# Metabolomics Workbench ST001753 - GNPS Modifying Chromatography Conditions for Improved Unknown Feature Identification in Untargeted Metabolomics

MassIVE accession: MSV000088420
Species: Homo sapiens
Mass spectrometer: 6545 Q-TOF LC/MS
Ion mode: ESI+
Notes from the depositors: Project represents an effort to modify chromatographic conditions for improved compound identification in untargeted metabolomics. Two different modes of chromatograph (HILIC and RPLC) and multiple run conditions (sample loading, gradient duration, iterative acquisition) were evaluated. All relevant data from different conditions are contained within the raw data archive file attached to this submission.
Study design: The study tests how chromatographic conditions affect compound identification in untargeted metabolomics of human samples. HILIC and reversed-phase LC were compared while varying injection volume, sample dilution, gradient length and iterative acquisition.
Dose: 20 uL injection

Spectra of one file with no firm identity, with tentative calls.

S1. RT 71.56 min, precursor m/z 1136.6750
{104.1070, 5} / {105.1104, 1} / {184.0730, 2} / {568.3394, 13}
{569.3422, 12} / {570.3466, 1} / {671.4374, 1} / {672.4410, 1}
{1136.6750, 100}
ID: Ion formula probably C60H101N2O14P2+. What was isolated is the M+1 isotope of that ion.

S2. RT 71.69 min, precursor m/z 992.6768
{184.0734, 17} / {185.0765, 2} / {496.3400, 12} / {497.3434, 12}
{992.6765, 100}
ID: Ion formula probably C48H101N2O14P2+. What was isolated is the M+1 isotope of that ion. Estimated probability 0.87.

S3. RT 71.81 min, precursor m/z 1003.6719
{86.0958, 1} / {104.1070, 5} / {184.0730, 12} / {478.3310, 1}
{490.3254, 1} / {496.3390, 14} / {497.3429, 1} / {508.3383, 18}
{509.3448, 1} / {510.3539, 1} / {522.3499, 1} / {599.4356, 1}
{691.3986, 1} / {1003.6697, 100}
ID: Small ions: 104.1070 C5H14NO+, 86.0958 C5H12N+. Possible markers: 104.1070 (choline).

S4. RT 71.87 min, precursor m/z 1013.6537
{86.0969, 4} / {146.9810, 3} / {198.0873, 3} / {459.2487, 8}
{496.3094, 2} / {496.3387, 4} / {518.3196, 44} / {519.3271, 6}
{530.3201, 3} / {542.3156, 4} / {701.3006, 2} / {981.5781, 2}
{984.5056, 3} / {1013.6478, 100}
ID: The ion is C48H100N2NaO14P2+. This scan alone may not settle the call. Estimated probability 0.97.
Peaks: m/z 1013.6478 C48H100N2NaO14P2+ (precursor); m/z 701.3006 C28H56NaO14P2+; m/z 146.9810 C2H5NaO4P+; m/z 86.0969 C5H12N+

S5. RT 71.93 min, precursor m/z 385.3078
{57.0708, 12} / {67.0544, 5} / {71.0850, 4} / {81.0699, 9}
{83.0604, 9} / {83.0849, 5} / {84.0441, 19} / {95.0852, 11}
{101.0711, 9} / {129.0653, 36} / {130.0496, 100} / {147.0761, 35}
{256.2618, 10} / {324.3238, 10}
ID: Likely Gln-C16:0, CCCCCCCCCCCCCCCC(=O)NC(CCC(N)=O)C(=O)O or a close isomer (C21H40N2O4, [M+H]+). Class: Carboxylic acids and derivatives. Estimated probability 0.89.
Peaks: m/z 147.0761 C5H11N2O3+; m/z 130.0496 C5H8NO3+; m/z 129.0653 C5H9N2O2+; m/z 101.0711 C4H9N2O+; m/z 95.0852 C7H11+; m/z 84.0441 C4H6NO+; m/z 83.0849 C6H11+; m/z 83.0604 C4H7N2+; m/z 81.0699 C6H9+; m/z 67.0544 C5H7+
Chance of each structure for C21H40N2O4 [M+H]+: Gln-C16:0, CCCCCCCCCCCCCCCC(=O)NC(CCC(N)=O)C(=O)O, p=0.89; not listed, p=0.11

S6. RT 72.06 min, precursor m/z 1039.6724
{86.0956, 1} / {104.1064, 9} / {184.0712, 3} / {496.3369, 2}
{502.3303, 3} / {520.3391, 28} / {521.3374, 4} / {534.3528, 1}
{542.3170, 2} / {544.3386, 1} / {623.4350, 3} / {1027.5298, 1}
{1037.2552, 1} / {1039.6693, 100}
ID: Ion formula probably C52H101N2O14P2+.

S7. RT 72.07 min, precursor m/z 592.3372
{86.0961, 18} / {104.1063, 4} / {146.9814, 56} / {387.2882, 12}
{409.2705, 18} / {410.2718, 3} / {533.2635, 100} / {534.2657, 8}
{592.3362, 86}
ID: Probably LPC 22:5, C30H52NO7P, as [M+Na]+. Estimated probability 0.84.
Peaks: m/z 592.3362 C30H52NNaO7P+ (precursor); m/z 533.2635 C27H43NaO7P+ (C3H9N lost); m/z 387.2882 C25H39O3+; m/z 146.9814 C2H5NaO4P+; m/z 86.0961 C5H12N+

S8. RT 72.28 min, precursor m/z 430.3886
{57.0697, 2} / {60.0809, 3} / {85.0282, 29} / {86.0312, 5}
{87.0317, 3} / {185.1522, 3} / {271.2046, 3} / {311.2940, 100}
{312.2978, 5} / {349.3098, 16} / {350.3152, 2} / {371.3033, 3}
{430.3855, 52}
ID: Tentative formulas, best first: C25H52NO4+ (67% of fragment height). Assuming C25H52NO4+: peaks explained: 349.3098 C23H41O2+, 311.2940 C20H39O2+, 85.0282 C4H5O2+.

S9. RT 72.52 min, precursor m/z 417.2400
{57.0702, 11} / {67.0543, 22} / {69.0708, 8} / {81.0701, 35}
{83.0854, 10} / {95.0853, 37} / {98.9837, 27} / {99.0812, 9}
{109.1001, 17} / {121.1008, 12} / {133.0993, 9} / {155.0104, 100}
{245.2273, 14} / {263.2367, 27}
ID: Ion formula probably C21H38O6P+. Estimated probability 0.64.
Peaks: m/z 263.2367 C18H31O+; m/z 155.0104 C3H8O5P+; m/z 121.1008 C9H13+; m/z 109.1001 C8H13+; m/z 99.0812 C6H11O+; m/z 98.9837 H4O4P+; m/z 95.0853 C7H11+; m/z 83.0854 C6H11+; m/z 81.0701 C6H9+; m/z 69.0708 C5H9+; m/z 67.0543 C5H7+; m/z 57.0702 C4H9+
Chance of each structure for C21H37O6P [M+H]+: CPA(18:2(9Z,12Z)/0:0), CCCCCC=CCC=CCCCCCCCC(=O)OCC1COP(=O)(O)O1, p=0.43; not listed, p=0.57

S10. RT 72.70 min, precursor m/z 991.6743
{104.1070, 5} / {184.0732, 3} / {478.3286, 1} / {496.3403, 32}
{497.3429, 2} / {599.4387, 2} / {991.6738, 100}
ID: Ion formula probably C48H101N2O14P2+. Class: Glycerophospholipids. Estimated probability 0.82.
Peaks: m/z 991.6738 C48H101N2O14P2+ (precursor); m/z 599.4387 C29H64N2O8P+; m/z 184.0732 C5H15NO4P+; m/z 104.1070 C5H14NO+

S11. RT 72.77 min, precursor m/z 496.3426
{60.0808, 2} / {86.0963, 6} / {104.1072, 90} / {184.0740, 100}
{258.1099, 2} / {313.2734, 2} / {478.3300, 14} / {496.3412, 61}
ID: Small ions: 104.1072 C5H14NO+, 86.0963 C5H12N+. Possible markers: 104.1072 (choline).

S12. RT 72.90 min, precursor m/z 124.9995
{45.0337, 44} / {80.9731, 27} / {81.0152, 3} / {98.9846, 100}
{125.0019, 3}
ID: Likely formula C2H5O4P ([M+H]+, ion C2H6O4P+). Estimated probability 0.74.
Peaks: m/z 98.9846 H4O4P+ (C2H2 lost); m/z 80.9731 H2O3P+ (C2H4O lost); m/z 45.0337 C2H5O+ (HPO3 lost)
Chance of each structure: O=P1(O)OCCO1 as [M+H]+, p=0.39; 2-Hydroxyethyl phosphate, O=P(O)(O)OCCO as [M+H-H2O]+, p=0.08; not listed, p=0.53

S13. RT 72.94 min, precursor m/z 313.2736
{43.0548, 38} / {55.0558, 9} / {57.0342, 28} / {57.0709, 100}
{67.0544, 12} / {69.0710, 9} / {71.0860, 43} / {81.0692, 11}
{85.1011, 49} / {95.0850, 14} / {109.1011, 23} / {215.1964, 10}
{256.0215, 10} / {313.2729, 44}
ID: The ion is C19H37O3+. Class: Glycerolipids. Estimated probability 1.00.
Peaks: m/z 313.2729 C19H37O3+ (precursor); m/z 109.1011 C8H13+; m/z 95.0850 C7H11+; m/z 85.1011 C6H13+; m/z 81.0692 C6H9+; m/z 71.0860 C5H11+; m/z 67.0544 C5H7+; m/z 57.0342 C3H5O+; m/z 43.0548 C3H7+

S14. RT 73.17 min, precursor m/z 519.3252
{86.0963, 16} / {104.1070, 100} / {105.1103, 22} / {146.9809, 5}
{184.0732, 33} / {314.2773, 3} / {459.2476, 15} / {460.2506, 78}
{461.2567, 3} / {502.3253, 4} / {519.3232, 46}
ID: Precursor loses C3H9N to 460.2506. Small ions: 104.1070 C5H14NO+, 86.0963 C5H12N+. Possible markers: 104.1070 (choline). Tentative formulas, best first: C29H47N2O4S+ (65% of fragment height).

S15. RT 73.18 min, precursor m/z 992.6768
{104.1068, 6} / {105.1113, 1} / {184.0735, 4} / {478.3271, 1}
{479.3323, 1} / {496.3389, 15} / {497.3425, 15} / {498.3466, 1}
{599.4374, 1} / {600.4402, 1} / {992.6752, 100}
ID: Ion formula probably C48H101N2O14P2+. What was isolated is the M+1 isotope of that ion. Estimated probability 0.76.

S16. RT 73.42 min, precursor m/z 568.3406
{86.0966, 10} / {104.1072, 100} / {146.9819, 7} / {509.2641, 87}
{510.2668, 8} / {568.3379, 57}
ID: Small ions: 104.1072 C5H14NO+, 86.0966 C5H12N+. Possible markers: 104.1072 (choline).

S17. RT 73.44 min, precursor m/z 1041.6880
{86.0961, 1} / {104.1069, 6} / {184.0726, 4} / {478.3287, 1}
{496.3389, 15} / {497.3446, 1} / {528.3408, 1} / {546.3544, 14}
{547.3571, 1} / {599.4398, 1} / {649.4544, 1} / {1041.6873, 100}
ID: Small ions: 104.1069 C5H14NO+, 86.0961 C5H12N+. Possible markers: 104.1069 (choline).

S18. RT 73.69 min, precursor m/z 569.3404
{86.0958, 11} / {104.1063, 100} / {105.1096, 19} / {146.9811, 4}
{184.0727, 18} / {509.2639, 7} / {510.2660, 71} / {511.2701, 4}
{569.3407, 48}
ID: Precursor loses C3H9N to 510.2660. Small ions: 86.0958 C5H12N+.

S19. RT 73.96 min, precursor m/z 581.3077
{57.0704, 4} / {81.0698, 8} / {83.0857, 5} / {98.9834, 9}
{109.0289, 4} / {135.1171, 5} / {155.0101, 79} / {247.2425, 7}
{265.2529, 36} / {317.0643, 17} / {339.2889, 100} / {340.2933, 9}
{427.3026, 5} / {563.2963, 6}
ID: A weak lead: LPI 18:1, C27H51O12P, [M+H-H2O]+. Estimated probability 0.54.
Peaks: m/z 563.2963 C27H48O10P+ (H2O lost); m/z 339.2889 C21H39O3+; m/z 265.2529 C18H33O+; m/z 247.2425 C18H31+; m/z 155.0101 C3H8O5P+; m/z 135.1171 C10H15+; m/z 109.0289 C6H5O2+; m/z 98.9834 H4O4P+; m/z 83.0857 C6H11+; m/z 81.0698 C6H9+; m/z 57.0704 C4H9+

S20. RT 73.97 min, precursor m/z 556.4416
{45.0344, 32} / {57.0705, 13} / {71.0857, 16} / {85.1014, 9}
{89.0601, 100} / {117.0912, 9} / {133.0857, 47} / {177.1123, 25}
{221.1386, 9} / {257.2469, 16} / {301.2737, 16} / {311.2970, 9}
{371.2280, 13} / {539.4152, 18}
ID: [M+NH4]+ of C28H58O9; a weak lead is Octaethylene glycol monododecyl ether, CCCCCCCCCCCCOCCOCCOCCOCCOCCOCCOCCOCCO or something close to it. Class: Organooxygen compounds. Estimated probability 0.55.
Peaks: m/z 539.4152 C28H59O9+ (NH3 lost); m/z 371.2280 C16H35O9+; m/z 301.2737 C18H37O3+; m/z 257.2469 C16H33O2+; m/z 221.1386 C10H21O5+; m/z 177.1123 C8H17O4+; m/z 133.0857 C6H13O3+; m/z 117.0912 C6H13O2+; m/z 89.0601 C4H9O2+; m/z 85.1014 C6H13+; m/z 71.0857 C5H11+; m/z 57.0705 C4H9+; m/z 45.0344 C2H5O+
Chance of each structure for C28H58O9 [M+NH4]+: Octaethylene glycol monododecyl ether, CCCCCCCCCCCCOCCOCCOCCOCCOCCOCCOCCOCCO, p=0.55; not listed, p=0.45

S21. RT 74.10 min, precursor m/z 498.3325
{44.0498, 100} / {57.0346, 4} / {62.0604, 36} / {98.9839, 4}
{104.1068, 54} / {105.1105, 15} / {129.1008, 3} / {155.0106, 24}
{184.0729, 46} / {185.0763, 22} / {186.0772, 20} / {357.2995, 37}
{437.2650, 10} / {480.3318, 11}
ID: Small ions: 104.1068 C5H14NO+, 62.0604 C2H8NO+, 44.0498 C2H6N+. Possible markers: 104.1068 (choline).

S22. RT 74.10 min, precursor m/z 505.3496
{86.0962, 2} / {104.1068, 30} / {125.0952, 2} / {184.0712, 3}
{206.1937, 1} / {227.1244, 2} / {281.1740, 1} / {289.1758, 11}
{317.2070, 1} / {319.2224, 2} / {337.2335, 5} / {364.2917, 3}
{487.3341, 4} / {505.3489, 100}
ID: Small ions: 104.1068 C5H14NO+, 86.0962 C5H12N+. Possible markers: 104.1068 (choline).

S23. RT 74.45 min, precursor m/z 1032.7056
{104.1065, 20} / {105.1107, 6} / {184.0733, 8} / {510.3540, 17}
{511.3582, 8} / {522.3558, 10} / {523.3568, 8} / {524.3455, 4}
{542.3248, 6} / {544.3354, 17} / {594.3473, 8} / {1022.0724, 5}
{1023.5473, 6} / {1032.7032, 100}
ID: Small ions: 104.1065 C5H14NO+. Possible markers: 104.1065 (choline).

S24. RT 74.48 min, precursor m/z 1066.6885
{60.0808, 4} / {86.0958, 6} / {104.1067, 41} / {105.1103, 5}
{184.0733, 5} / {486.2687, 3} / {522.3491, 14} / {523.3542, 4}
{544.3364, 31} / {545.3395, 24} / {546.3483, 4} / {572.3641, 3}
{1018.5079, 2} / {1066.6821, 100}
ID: Small ions: 104.1067 C5H14NO+, 86.0958 C5H12N+, 60.0808 C3H10N+. Possible markers: 104.1067 (choline).

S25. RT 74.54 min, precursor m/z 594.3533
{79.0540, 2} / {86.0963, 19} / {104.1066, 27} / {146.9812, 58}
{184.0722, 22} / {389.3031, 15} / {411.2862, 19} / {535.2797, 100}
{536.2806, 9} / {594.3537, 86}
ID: A weak lead: LPC 22:4, C30H54NO7P, [M+Na]+. Estimated probability 0.52.
Peaks: m/z 594.3537 C30H54NNaO7P+ (precursor); m/z 535.2797 C27H45NaO7P+ (C3H9N lost); m/z 146.9812 C2H5NaO4P+; m/z 104.1066 C5H14NO+; m/z 86.0963 C5H12N+

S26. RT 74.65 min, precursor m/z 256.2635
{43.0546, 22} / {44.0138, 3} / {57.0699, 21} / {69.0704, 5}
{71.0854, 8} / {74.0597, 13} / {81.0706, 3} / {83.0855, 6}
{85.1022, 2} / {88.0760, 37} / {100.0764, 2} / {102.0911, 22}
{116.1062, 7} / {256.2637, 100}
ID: Likely Palmitamide, CCCCCCCCCCCCCCCC(N)=O or a close isomer (C16H33NO, [M+H]+). Class: Fatty Acyls. Estimated probability 0.85.
Peaks: m/z 256.2637 C16H34NO+ (precursor); m/z 116.1062 C6H14NO+; m/z 102.0911 C5H12NO+; m/z 100.0764 C5H10NO+; m/z 88.0760 C4H10NO+; m/z 83.0855 C6H11+; m/z 81.0706 C6H9+; m/z 74.0597 C3H8NO+; m/z 71.0854 C5H11+; m/z 69.0704 C5H9+; m/z 57.0699 C4H9+; m/z 44.0138 CH2NO+; m/z 43.0546 C3H7+
Chance of each structure for C16H33NO [M+H]+: Palmitamide, CCCCCCCCCCCCCCCC(N)=O, p=0.85; not listed, p=0.15

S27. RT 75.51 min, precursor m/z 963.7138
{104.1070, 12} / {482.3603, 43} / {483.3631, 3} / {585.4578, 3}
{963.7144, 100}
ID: Ion formula probably C48H105N2O12P2+. Class: Glycerophospholipids. Estimated probability 0.89.
Peaks: m/z 963.7144 C48H105N2O12P2+ (precursor); m/z 585.4578 C29H66N2O7P+; m/z 482.3603 C24H53NO6P+; m/z 104.1070 C5H14NO+

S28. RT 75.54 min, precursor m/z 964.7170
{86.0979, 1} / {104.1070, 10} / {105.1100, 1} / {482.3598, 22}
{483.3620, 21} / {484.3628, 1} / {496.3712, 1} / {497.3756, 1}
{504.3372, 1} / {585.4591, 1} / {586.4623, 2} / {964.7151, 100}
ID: Ion formula probably C48H105N2O12P2+. What was isolated is the M+1 isotope of that ion. Estimated probability 0.87.

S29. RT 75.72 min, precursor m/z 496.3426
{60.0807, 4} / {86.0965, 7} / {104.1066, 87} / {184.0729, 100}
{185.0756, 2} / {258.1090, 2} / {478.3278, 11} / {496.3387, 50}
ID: Tentative formulas, best first: C31H46NO4+ (68% of fragment height). Top candidate: [M+H]+ of C31H45NO4. Assuming C31H46NO4+: fragment formulas: 104.1066 C5H14NO+, 86.0965 C5H12N+.
